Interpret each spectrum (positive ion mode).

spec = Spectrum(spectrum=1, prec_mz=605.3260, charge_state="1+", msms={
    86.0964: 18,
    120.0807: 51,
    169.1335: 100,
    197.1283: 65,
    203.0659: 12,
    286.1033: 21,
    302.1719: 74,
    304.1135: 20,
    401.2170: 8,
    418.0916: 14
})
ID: Small ions: 120.0807 C8H10N+, 86.0964 C5H12N+. It comes off at 4.1 min.

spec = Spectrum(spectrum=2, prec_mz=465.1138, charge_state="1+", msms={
    106.0499: 1,
    123.0438: 2,
    137.0232: (25, "C7H5O3+"),
    150.0549: (7, "C8H8NO2+"),
    157.0607: 3,
    178.0498: (17, "C9H8NO3+"),
    196.0603: (17, "C9H10NO4+"),
    224.0553: (100, "C10H10NO5+"),
    242.0657: 1,
    293.0764: 2
})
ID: [M+H]+ of C20H20N2O11; best candidate, uncertain: 2,3-dihydroxy-N-benzoylserine dimer, O=C(NC(COC(=O)C(CO)NC(=O)c1cccc(O)c1O)C(=O)O)c1cccc(O)c1O. Estimated probability 0.58. It comes off at 4.1 min.
Structure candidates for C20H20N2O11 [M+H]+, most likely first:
- 2,3-dihydroxy-N-benzoylserine dimer, O=C(NC(COC(=O)C(CO)NC(=O)c1cccc(O)c1O)C(=O)O)c1cccc(O)c1O: 0.58
- something else: 0.42

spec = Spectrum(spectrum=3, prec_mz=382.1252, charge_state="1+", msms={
    121.0283: (9, "C7H5O2+"),
    175.0899: (25, "C7H15N2OS+"),
    199.0896: (4, "C9H15N2OS+"),
    211.0899: (20, "C10H15N2OS+"),
    228.1165: (10, "C10H18N3OS+"),
    245.0777: (58, "C10H17N2OS2+"),
    262.1042: (17, "C10H20N3OS2+"),
    348.1377: (4, "C17H22N3O3S+"),
    364.1154: (9, "C17H22N3O2S2+"),
    382.1253: (100, "precursor")
})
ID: C17H24N3O3S2+; most likely C17H23N3O3S2 as [M+H]+. No structure assigned. Estimated probability 0.75. It comes off at 4.1 min.

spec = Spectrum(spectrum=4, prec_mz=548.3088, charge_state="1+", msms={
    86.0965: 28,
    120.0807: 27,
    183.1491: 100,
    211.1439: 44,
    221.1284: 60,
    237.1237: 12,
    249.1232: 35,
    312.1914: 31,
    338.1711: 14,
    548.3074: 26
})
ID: Small ions: 120.0807 C8H10N+, 86.0965 C5H12N+. It comes off at 4.1 min.

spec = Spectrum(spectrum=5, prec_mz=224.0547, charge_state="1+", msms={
    113.9638: 10,
    120.0445: (36, "C7H6NO+"),
    137.0233: (100, "C7H5O3+"),
    141.9581: 10,
    150.0552: (16, "C8H8NO2+"),
    155.9751: 7,
    178.0322: 26,
    178.0498: (31, "C9H8NO3+"),
    196.0604: (15, "C9H10NO4+"),
    224.0556: (88, "precursor")
})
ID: Best ion formula, uncertain: C10H10NO5+. Estimated probability 0.64. It comes off at 4.1 min.
Structure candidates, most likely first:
- N-(2,3-Dihydroxybenzoyl)-serine, O=C(NC(CO)C(=O)O)c1cccc(O)c1O as [M+H-H2O]+: 0.08
- O=C(O)C1COC(c2cccc(O)c2O)=N1 as [M+H]+ (in silico): 0.05
- something else: 0.87

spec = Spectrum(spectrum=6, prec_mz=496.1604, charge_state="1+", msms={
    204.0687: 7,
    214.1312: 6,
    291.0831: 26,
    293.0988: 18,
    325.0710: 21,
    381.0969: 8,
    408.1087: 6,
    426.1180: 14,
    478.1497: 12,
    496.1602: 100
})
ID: Neutral losses: H2O to 478.1497. It comes off at 4.1 min.

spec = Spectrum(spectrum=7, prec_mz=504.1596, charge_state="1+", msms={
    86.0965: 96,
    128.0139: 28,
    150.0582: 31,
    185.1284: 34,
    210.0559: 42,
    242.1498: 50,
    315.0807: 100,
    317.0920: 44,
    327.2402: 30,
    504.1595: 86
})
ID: Small ions: 86.0965 C5H12N+. It comes off at 4.1 min.

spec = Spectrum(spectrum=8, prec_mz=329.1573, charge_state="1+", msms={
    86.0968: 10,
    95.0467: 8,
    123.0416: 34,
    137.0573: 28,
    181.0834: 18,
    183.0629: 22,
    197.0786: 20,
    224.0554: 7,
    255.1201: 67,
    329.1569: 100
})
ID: Small ions: 86.0968 C5H12N+. It comes off at 4.1 min.

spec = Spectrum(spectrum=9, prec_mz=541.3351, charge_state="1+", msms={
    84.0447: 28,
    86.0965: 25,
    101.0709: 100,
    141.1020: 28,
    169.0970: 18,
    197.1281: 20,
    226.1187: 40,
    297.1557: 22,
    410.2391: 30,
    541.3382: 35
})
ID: Formula candidates: C25H45N6O7+ (score 0.09, explains 100%). Small ions: 101.0709 C4H9N2O+, 86.0965 C5H12N+, 84.0447 C4H6NO+. It comes off at 4.1 min.

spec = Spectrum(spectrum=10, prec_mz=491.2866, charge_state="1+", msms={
    86.0964: (25, "C5H12N+"),
    136.0756: (77, "C8H10NO+"),
    169.1336: (100, "C9H17N2O+"),
    183.1493: (14, "C10H19N2O+"),
    197.1283: (58, "C10H17N2O2+"),
    233.1290: (16, "C13H17N2O2+"),
    261.1221: (12, "C14H17N2O3+"),
    295.1646: (36, "C15H23N2O4+"),
    360.1913: (11, "C19H26N3O4+"),
    491.2856: (27, "precursor")
})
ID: C25H39N4O6+; most likely C25H38N4O6 as [M+H]+. No structure assigned. Estimated probability 0.80. It comes off at 4.1 min.

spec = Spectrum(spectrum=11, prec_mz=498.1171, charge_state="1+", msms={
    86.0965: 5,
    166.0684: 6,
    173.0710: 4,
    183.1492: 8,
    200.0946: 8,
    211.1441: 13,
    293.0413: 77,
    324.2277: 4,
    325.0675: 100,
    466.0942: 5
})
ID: Formula candidates: C20H24N3O10S+ (score 0.21, explains 86%). Small ions: 86.0965 C5H12N+. It comes off at 4.1 min.

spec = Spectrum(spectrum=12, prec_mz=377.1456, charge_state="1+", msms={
    186.1022: (6, "C11H12N3+"),
    214.0976: (7, "C12H12N3O+"),
    229.0970: 4,
    243.0875: 13,
    244.0955: 100,
    257.1033: 86,
    282.0873: (8, "C15H12N3O3+"),
    287.1132: 3,
    360.1186: (9, "C17H18N3O6+"),
    377.1456: (19, "precursor")
})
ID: Likely Riboflavin, Cc1cc2nc3c(=O)[nH]c(=O)nc-3n(CC(O)C(O)C(O)CO)c2cc1C (C17H20N4O6, [M+H]+). Class: Pteridines and derivatives. Estimated probability 0.80. It comes off at 4.2 min.
Structure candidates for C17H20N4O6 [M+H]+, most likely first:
- Riboflavin, Cc1cc2nc3c(=O)[nH]c(=O)nc-3n(CC(O)C(O)C(O)CO)c2cc1C: 0.80
- something else: 0.20

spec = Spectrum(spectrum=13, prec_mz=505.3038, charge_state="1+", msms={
    86.0966: (100, "C5H12N+"),
    89.0599: 9,
    136.0760: (7, "C8H10NO+"),
    183.1492: (99, "C10H19N2O+"),
    187.1073: (10, "C8H15N2O3+"),
    211.1441: (82, "C11H19N2O2+"),
    295.1640: (13, "C15H23N2O4+"),
    324.2287: (14, "C17H30N3O3+"),
    392.2180: (30, "C20H30N3O5+"),
    505.3011: (32, "precursor")
})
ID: [M+H]+ of C26H40N4O6; a weak lead is Neuromedin N (1-4), CCC(C)C(N)C(=O)N1CCCC1C(=O)NC(Cc1ccc(O)cc1)C(=O)NC(C(=O)O)C(C)CC or something close to it. Estimated probability 0.51. It comes off at 4.2 min.

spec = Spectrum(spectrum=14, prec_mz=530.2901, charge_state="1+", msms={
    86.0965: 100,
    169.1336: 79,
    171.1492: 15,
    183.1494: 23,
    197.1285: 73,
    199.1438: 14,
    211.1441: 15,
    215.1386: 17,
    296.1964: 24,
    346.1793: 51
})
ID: Formula candidates: C25H44N3O7S+ (score 0.17, explains 100%). Small ions: 86.0965 C5H12N+. It comes off at 4.2 min.

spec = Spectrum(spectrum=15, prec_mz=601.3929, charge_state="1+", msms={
    84.0810: (29, "C5H10N+"),
    86.0965: (60, "C5H12N+"),
    129.1022: (100, "C6H13N2O+"),
    201.1232: (59, "C9H17N2O3+"),
    229.1179: (32, "C10H17N2O4+"),
    242.1856: (20, "C12H24N3O2+"),
    243.1696: (7, "C12H23N2O3+"),
    260.1972: (40, "C12H26N3O3+"),
    342.2014: (11, "C16H28N3O5+"),
    601.3906: (61, "precursor")
})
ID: [M+H]+ of C28H52N6O8; a weak lead is CC(C)CC(N)C(=O)NC(CC(C)C)C(=O)NC(CC(=O)O)C(=O)NC(CC(C)C)C(=O)NC(CCCCN)C(=O)O or something close to it. Estimated probability 0.52. It comes off at 4.2 min.

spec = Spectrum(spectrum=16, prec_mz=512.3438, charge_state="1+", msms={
    86.0965: (92, "C5H12N+"),
    120.0807: (37, "C8H10N+"),
    141.1022: (33, "C7H13N2O+"),
    169.0972: (70, "C8H13N2O2+"),
    169.1333: (30, "C9H17N2O+"),
    183.1493: (89, "C10H19N2O+"),
    211.1441: (100, "C11H19N2O2+"),
    300.1918: (37, "C14H26N3O4+"),
    310.2126: (39, "C16H28N3O3+"),
    512.3428: (56, "precursor")
})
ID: C25H46N5O6+; most likely C25H45N5O6 as [M+H]+. No structure assigned. Estimated probability 0.89. It comes off at 4.2 min.

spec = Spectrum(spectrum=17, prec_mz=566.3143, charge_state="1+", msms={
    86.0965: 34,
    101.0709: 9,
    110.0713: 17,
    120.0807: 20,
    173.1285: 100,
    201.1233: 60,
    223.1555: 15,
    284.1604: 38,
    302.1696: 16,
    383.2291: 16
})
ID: Small ions: 120.0807 C8H10N+, 101.0709 C4H9N2O+, 86.0965 C5H12N+. It comes off at 4.2 min.

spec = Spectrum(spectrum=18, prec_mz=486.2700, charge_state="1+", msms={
    86.0965: (100, "C5H12N+"),
    157.1336: (21, "C8H17N2O+"),
    159.0917: (34, "C10H11N2+"),
    183.1491: (47, "C10H19N2O+"),
    185.1284: (46, "C9H17N2O2+"),
    211.1440: (25, "C11H19N2O2+"),
    259.1078: (49, "C14H15N2O3+"),
    276.1343: (36, "C14H18N3O3+"),
    298.2120: (13, "C15H28N3O3+"),
    486.2724: (10, "precursor")
})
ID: C25H36N5O5+; most likely C25H35N5O5 as [M+H]+. No structure assigned. Estimated probability 0.79. It comes off at 4.2 min.

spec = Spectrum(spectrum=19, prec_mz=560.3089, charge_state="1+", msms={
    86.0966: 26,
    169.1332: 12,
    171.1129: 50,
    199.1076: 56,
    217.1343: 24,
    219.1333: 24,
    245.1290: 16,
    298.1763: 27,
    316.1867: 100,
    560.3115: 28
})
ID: Small ions: 86.0966 C5H12N+. It comes off at 4.2 min.

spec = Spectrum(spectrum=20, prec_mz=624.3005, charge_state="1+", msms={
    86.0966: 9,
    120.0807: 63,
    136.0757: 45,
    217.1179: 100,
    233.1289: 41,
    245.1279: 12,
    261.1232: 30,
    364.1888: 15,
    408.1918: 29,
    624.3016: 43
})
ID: Small ions: 120.0807 C8H10N+, 86.0966 C5H12N+. It comes off at 4.3 min.

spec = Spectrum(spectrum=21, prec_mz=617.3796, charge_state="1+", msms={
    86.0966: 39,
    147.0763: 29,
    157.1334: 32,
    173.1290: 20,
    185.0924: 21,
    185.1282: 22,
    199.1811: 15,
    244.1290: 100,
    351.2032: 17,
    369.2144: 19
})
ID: Small ions: 147.0763 C5H11N2O3+, 86.0966 C5H12N+. It comes off at 4.3 min.

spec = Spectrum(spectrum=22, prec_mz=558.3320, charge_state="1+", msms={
    86.0965: (36, "C5H12N+"),
    169.1336: (88, "C9H17N2O+"),
    183.1492: (46, "C10H19N2O+"),
    197.1284: (100, "C10H17N2O2+"),
    211.1441: (83, "C11H19N2O2+"),
    249.1268: 25,
    296.1967: (44, "C15H26N3O3+"),
    310.2126: (52, "C16H28N3O3+"),
    445.2481: (30, "C20H37N4O5S+"),
    558.3329: (59, "precursor")
})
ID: C26H48N5O6S+; most likely C26H47N5O6S as [M+H]+. No structure assigned. Estimated probability 0.81. It comes off at 4.3 min.

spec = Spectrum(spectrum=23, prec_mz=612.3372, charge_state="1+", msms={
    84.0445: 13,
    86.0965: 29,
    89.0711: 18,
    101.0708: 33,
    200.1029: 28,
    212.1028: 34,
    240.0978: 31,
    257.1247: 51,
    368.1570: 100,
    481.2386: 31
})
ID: Small ions: 101.0708 C4H9N2O+, 89.0711 C3H9N2O+, 86.0965 C5H12N+, 84.0445 C4H6NO+. It comes off at 4.3 min.

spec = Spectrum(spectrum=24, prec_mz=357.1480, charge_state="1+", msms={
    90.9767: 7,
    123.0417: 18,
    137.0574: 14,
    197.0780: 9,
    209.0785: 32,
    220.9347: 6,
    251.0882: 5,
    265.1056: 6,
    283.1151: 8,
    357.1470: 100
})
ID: Not annotated. It comes off at 4.3 min.

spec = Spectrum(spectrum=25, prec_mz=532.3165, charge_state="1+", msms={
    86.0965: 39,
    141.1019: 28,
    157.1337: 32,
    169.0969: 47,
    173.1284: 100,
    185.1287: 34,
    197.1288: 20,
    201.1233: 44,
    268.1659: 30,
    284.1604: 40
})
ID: Small ions: 157.1337 C8H17N2O+, 86.0965 C5H12N+. It comes off at 4.3 min.

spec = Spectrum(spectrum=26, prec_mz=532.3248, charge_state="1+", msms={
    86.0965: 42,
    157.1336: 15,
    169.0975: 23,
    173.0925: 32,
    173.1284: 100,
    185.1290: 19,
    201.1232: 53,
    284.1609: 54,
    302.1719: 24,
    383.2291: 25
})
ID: Small ions: 157.1336 C8H17N2O+, 86.0965 C5H12N+. It comes off at 4.4 min.

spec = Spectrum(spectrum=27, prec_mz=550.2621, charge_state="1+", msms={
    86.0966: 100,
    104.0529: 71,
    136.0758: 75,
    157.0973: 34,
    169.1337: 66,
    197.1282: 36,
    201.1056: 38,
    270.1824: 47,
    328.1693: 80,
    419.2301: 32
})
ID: Small ions: 157.0973 C7H13N2O2+, 136.0758 C8H10NO+, 86.0966 C5H12N+. It comes off at 4.4 min.

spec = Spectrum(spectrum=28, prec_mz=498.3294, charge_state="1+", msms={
    86.0966: (76, "C5H12N+"),
    116.0707: (38, "C5H10NO2+"),
    155.0816: (59, "C7H11N2O2+"),
    169.1335: (28, "C9H17N2O+"),
    171.1129: (48, "C8H15N2O2+"),
    225.1599: (32, "C12H21N2O2+"),
    229.1547: (29, "C11H21N2O3+"),
    270.1813: (100, "C13H24N3O3+"),
    311.0519: 62,
    355.2709: (29, "C18H35N4O3+")
})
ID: C24H44N5O6+; most likely C24H43N5O6 as [M+H]+. No structure assigned. A better scan would help confirm this. Estimated probability 0.84. It comes off at 4.4 min.

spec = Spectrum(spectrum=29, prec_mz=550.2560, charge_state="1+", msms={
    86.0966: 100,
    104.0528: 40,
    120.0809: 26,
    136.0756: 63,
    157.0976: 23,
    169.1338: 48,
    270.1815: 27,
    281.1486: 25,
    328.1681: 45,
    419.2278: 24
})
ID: Small ions: 169.1338 C9H17N2O+, 120.0809 C8H10N+, 86.0966 C5H12N+. It comes off at 4.4 min.

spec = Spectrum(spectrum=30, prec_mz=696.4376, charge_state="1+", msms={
    87.0442: (13, "C4H7O2+"),
    89.0598: (100, "C4H9O2+ (*CCOCCO)"),
    117.0912: 3,
    131.0704: (5, "C6H11O3+"),
    133.0860: (54, "C6H13O3+ (*CCOCCOCCO)"),
    175.0974: 4,
    177.1123: (17, "C8H17O4+ (*CCOCCOCCOCCO)"),
    221.1383: 4,
    237.1344: 2,
    679.4108: 3
})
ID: Likely HO-PEG15-OH, OCCOCCOCCOCCOCCOCCOCCOCCOCCOCCOCCOCCOCCOCCOCCO (C30H62O16, [M+NH4]+). Estimated probability 0.89. It comes off at 4.4 min.
Structure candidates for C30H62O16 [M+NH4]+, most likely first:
- HO-PEG15-OH, OCCOCCOCCOCCOCCOCCOCCOCCOCCOCCOCCOCCOCCOCCOCCO: 0.89
- something else: 0.11

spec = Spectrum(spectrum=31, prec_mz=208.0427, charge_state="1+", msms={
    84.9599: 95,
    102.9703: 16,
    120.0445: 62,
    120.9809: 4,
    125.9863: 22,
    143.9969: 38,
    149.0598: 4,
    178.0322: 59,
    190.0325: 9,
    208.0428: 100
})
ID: C10H10NO2S+; most likely C10H9NO2S as [M+H]+. No structure assigned. It comes off at 4.4 min.

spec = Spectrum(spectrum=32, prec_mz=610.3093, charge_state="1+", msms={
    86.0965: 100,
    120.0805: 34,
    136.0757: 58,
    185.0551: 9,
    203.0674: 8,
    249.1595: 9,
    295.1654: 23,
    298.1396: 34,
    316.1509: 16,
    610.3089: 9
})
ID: Small ions: 120.0805 C8H10N+, 86.0965 C5H12N+. It comes off at 4.4 min.

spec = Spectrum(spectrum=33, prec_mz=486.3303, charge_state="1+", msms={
    86.0966: (100, "C5H12N+"),
    143.1179: (13, "C7H15N2O+"),
    171.1130: (14, "C8H15N2O2+"),
    185.1286: (11, "C9H17N2O2+"),
    185.1649: (10, "C10H21N2O+"),
    211.1442: (10, "C11H19N2O2+"),
    256.1660: (28, "C12H22N3O3+"),
    284.1969: (15, "C14H26N3O3+"),
    327.2397: (9, "C16H31N4O3+"),
    355.2342: (9, "C17H31N4O4+")
})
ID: C23H44N5O6+; most likely C23H43N5O6 as [M+H]+. No structure assigned. A better scan would help confirm this. Estimated probability 0.88. It comes off at 4.5 min.

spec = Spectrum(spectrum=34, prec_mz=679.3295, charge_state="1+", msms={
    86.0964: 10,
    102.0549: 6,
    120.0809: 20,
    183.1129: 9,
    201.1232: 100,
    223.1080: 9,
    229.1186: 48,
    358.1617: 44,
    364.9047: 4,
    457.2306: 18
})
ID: Small ions: 120.0809 C8H10N+, 102.0549 C4H8NO2+, 86.0964 C5H12N+. It comes off at 4.5 min.

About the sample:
Sample origin: Escherichia coli
MS platform: Q Exactive
Preparation in this study: Extracts of bacterial cultures analysed by LC-MS/MS on a Q Exactive for feature-based molecular networking.
Sample metadata: strain: Nissle
Data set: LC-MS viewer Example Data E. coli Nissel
